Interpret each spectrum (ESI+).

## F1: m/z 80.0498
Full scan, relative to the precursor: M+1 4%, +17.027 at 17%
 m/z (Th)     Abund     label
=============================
  50.9520         7
  53.0391        18   C4H5+
  63.9980        11
  80.0497       999 C5H6N+ (precursor)
Which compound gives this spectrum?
Best ion formula, uncertain: C5H6N+. Retention 24.8 min. Energy setting: 40.

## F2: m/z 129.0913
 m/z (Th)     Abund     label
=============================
  58.9090       999
  69.0330       886  C4H5O+
  69.0701       997   C5H9+
  83.0858       934  C6H11+
Identity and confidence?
Likely formula C7H12O2 ([M+H]+, ion C7H13O2+). The spectrum may be mixed. Retention 24.8 min. Energy setting: 40.
Possible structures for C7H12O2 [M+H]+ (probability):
Methyl (Z)-3-hexenoate, CCC=CCC(=O)OC 37%
5-propyloxolan-2-one, CCCC1CCC(=O)O1 11%
1-Methoxy-3-methylene-2-pentanone, C=C(CC)C(=O)COC 7%
none of these 45%

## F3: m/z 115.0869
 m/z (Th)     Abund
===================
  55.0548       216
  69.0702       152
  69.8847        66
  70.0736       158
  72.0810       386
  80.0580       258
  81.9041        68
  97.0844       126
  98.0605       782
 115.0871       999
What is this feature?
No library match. No confident formula. Neutral losses: NH3 to 98.0605, HNCO to 72.0810. By mass alone: 98.0605 C5H8NO+, 72.0810 C4H10N+, 69.0702 C5H9+, 55.0548 C4H7+. The spectrum may be mixed. Retention 24.8 min. Energy setting: 40.

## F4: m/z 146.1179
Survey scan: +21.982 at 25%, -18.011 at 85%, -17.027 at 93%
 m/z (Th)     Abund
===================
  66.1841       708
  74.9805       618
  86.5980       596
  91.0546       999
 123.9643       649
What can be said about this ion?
Composition C7H16NO2+; not identified further. Some main peaks are unassigned, so the spectrum may be mixed. Retention 24.6 min. Energy setting: 40.

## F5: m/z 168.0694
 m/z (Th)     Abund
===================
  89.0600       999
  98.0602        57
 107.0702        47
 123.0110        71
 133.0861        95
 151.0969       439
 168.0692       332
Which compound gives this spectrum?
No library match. No confident formula. By mass alone: 89.0600 C4H9O2+. Possible markers: 89.0600 (polyethylene glycol unit). The spectrum may be mixed. Retention 24.8 min. Energy setting: 40.

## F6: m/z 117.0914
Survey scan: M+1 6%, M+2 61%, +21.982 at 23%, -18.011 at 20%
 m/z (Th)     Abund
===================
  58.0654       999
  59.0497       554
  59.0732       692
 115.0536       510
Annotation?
Composition C6H13O2+; not identified further. Possibly formed in the source. Retention 24.8 min. Energy setting: 40.

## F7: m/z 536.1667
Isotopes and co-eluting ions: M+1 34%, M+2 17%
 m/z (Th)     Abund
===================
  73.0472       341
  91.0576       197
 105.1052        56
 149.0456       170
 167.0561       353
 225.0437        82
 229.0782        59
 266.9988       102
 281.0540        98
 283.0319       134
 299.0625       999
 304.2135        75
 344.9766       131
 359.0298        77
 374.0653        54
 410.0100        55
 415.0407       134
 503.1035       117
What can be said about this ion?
Reads as siloxane background ion. Retention 24.6 min. Energy setting: 40.

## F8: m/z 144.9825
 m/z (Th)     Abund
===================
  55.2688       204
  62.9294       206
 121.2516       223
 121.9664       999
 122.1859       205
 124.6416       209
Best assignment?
Reads as inorganic or metal-containing ion. Retention 24.6 min. Energy setting: 40.

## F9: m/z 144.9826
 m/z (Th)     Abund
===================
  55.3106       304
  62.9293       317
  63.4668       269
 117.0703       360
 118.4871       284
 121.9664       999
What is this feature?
Reads as inorganic or metal-containing ion. A better scan would help confirm this. Retention 24.8 min. Energy setting: 40.

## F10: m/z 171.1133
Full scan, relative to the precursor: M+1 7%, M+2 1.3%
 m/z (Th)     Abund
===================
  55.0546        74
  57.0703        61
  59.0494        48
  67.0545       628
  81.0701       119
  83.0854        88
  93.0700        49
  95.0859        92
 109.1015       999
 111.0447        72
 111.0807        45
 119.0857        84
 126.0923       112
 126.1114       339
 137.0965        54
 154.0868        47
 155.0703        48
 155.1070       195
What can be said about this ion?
Composition C8H15N2O2+; not identified further. Retention 24.7 min. Energy setting: 40.

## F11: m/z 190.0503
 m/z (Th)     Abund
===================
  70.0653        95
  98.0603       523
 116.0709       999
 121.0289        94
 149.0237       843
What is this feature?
Best ion formula, uncertain: C10H8NO3+. The spectrum may be mixed. Retention 24.6 min. Energy setting: 40.

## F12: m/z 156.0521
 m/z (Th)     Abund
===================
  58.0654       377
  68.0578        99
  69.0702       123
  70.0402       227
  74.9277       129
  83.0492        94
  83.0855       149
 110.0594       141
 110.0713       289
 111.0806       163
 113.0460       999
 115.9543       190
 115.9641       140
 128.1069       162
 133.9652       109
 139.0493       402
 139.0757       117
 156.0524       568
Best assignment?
Best ion formula, uncertain: C4H6N5O2+. This spectrum alone may not be enough to confirm it. The spectrum may be mixed. Retention 24.6 min. Energy setting: 40.

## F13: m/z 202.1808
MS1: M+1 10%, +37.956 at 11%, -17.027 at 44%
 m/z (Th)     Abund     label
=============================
  62.0604       135 C2H8NO+
  69.0215        29
  75.0758        36
  85.0649        72  C5H9O+
 102.0916       637 C5H12NO+
 139.0746        32
 167.1078        58
 184.0960        58
 193.0185        32
 202.1806       999 C11H24NO2+ (precursor)
Annotation?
Tentatively 4-Hydroxy-1-(2-hydroxyethyl)-2,2,6,6-tetramethylpiperidine, CC1(C)CC(O)CC(C)(C)N1CCO or a related isomer (C11H23NO2, [M+H]+). Likely class: Piperidines. Retention 24.8 min. Energy setting: 40.
Possible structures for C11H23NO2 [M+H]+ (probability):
4-Hydroxy-1-(2-hydroxyethyl)-2,2,6,6-tetramethylpiperidine, CC1(C)CC(O)CC(C)(C)N1CCO 38%
1-(2-hydroxyethyl)-2,2,5,6-tetramethylpiperidin-4-ol, CC1C(O)CC(C)(C)N(CCO)C1C 4%
1-(2-hydroxyethyl)-2,2,5,5-tetramethylpiperidin-4-ol, CC1(C)CN(CCO)C(C)(C)CC1O 4%
none of these 54%

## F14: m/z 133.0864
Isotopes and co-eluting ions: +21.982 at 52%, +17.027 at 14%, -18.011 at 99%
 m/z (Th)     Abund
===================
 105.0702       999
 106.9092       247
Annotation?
Composition C6H13O3+; not identified further. A better scan would help confirm this. Retention 24.8 min. Energy setting: 40.

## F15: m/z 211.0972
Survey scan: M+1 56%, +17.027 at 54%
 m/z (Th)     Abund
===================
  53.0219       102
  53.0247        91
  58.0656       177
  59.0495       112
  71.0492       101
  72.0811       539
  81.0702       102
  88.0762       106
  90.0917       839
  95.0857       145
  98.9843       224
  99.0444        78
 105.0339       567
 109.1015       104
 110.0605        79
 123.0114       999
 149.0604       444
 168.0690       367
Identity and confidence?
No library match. No confident formula. By mass alone: 109.1015 C8H13+, 99.0444 C5H7O2+, 95.0857 C7H11+, 90.0917 C4H12NO+, 88.0762 C4H10NO+, 81.0702 C6H9+, 72.0811 C4H10N+, 71.0492 C4H7O+, 59.0495 C3H7O+, 58.0656 C3H8N+. Retention 24.8 min. Energy setting: 40.

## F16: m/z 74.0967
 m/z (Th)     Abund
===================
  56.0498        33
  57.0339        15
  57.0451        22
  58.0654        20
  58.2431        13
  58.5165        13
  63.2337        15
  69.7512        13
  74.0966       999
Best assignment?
Composition C4H12N+; not identified further. A better scan would help confirm this. The spectrum may be mixed. Retention 24.8 min. Energy setting: 40.

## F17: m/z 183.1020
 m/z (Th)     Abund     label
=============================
  69.0700       157   C5H9+
  81.0701       255   C6H9+
  85.0649       214  C5H9O+
  93.0700       150   C7H9+
  95.0854       439  C7H11+
  97.0287       141 C5H5O2+
  98.9844       999
  99.0442       381 C5H7O2+
 105.0337       501  C7H5O+
 109.0650       168  C7H9O+
 109.1014       239  C8H13+
 123.0807       474 C8H11O+
 127.0156       322
 137.0962       270 C9H13O+
 155.0475       143
 155.1069       454 C9H15O2+
 165.0908       220 C10H13O2+
 183.1017       524 C10H15O3+ (precursor)
Best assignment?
Composition C10H15O3+; not identified further. The spectrum may be mixed. Retention 24.7 min. Energy setting: 40.

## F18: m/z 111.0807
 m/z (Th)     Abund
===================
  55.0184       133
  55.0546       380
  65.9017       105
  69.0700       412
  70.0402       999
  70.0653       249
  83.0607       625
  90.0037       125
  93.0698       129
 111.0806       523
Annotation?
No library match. No confident formula. Neutral losses: C2H2O to 69.0700. By mass alone: 93.0698 C7H9+, 83.0607 C4H7N2+, 70.0653 C4H8N+, 70.0402 C2H4N3+, 69.0700 C5H9+, 55.0546 C4H7+, 55.0184 C3H3O+. Possible markers: 70.0653 (proline immonium). The spectrum may be mixed. Retention 24.8 min. Energy setting: 40.

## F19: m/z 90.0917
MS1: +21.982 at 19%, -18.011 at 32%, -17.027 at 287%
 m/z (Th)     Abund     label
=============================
  50.4843        48
  63.4828        63
  72.0810       999 C4H10N+
  78.3244        61
  90.0916       649 C4H12NO+ (precursor)
What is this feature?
[M+H]+ of C4H11NO, probably Dimethylethanolamine, CN(C)CCO. A better scan would help confirm this. Retention 24.6 min. Energy setting: 40.
Possible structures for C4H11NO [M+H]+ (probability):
Dimethylethanolamine, CN(C)CCO 72%
none of these 28%

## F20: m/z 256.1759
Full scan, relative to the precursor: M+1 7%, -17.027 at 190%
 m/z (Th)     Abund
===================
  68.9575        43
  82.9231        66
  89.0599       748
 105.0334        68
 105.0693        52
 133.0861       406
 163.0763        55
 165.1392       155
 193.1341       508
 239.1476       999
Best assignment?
Best ion formula, uncertain: C10H26NO6+. This spectrum alone may not be enough to confirm it. Retention 24.8 min. Energy setting: 40.

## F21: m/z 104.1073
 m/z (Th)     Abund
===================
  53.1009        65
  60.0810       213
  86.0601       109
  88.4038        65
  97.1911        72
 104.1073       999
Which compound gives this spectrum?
[M]+ of C5H14NO; probably Choline, C[N+](C)(C)CCO or a near isomer. The spectrum may be mixed. Retention 24.8 min. Energy setting: 40.

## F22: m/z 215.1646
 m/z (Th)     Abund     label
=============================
  51.0785       148
  55.0546       164   C4H7+
  69.0702       180   C5H9+
  81.0703       248   C6H9+
  91.0950       183
  91.9546       374
  93.0550       152 C3H9O3+
  95.0851       157  C7H11+
 108.9811       365
 109.1015       138  C8H13+
 109.9764       136
 121.0291       179
 125.0073       210
 127.1120       999 C8H15O+
 157.1014       146
Annotation?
Best ion formula, uncertain: C12H23O3+. This spectrum alone may not be enough to confirm it. The spectrum may be mixed. Retention 24.6 min. Energy setting: 40.

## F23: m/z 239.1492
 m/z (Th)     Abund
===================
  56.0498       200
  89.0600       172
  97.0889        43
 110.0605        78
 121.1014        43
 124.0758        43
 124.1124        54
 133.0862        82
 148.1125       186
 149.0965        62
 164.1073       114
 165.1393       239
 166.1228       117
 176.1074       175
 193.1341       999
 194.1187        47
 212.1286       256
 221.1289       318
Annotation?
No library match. No confident formula. By mass alone: 166.1228 C10H16NO+, 165.1393 C10H17N2+, 164.1073 C10H14NO+, 133.0862 C6H13O3+, 124.1124 C8H14N+, 110.0605 C6H8NO+, 89.0600 C4H9O2+, 56.0498 C3H6N+. Possible markers: 89.0600 (polyethylene glycol unit). The spectrum may be mixed. Retention 24.5 min. Energy setting: 40.

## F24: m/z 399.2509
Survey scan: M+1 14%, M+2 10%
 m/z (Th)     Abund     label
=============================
  56.0374       204
  57.0702       585 C4H9+ (piece *CCCC)
  57.9996       196
  83.0856       196  C6H11+
  98.9429       163
 101.0963       318 C6H13O+ (piece *CCOCCCC)
 173.1180       168 C9H17O3+
 199.0736       999 C6H16O5P+
 279.1699       360
 299.1622       487 C12H28O6P+ (piece *OP(=O)(OCCOCCCC)OCCOCCCC)
 303.0222       189
 304.2286       204
 307.1653       466
 311.1725       220
Annotation?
[M+H]+ of C18H39O7P, probably Tri(butoxyethyl)phosphate, CCCCOCCOP(=O)(OCCOCCCC)OCCOCCCC. Retention 24.8 min. Energy setting: 40.
Possible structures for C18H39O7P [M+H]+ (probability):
Tri(butoxyethyl)phosphate, CCCCOCCOP(=O)(OCCOCCCC)OCCOCCCC 71%
none of these 29%

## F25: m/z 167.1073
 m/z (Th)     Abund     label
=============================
  79.0545       262   C6H7+
  81.0701       222   C6H9+
  83.0493       278  C5H7O+
  89.0601       688
  91.0544       150   C7H7+
  93.0702       411   C7H9+
 105.0340       156  C7H5O+
 107.0495       211  C7H7O+
 107.0860       594  C8H11+
 109.0653       456  C7H9O+
 121.1016       494  C9H13+
 125.0963       208 C8H13O+
 131.0852       167 C10H11+
 139.0505       134
 149.0243       683
 149.0966       305 C10H13O+
 151.0969       427
 167.1066       999 C10H15O2+ (precursor)
What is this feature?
Likely formula C10H14O2 ([M+H]+, ion C10H15O2+). The spectrum may be mixed. Retention 24.8 min. Energy setting: 40.

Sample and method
Instrument: Thermo Q Exactive HF-X Orbitrap
Run type: pooled QC
Method: positive ion data-dependent MS/MS
Run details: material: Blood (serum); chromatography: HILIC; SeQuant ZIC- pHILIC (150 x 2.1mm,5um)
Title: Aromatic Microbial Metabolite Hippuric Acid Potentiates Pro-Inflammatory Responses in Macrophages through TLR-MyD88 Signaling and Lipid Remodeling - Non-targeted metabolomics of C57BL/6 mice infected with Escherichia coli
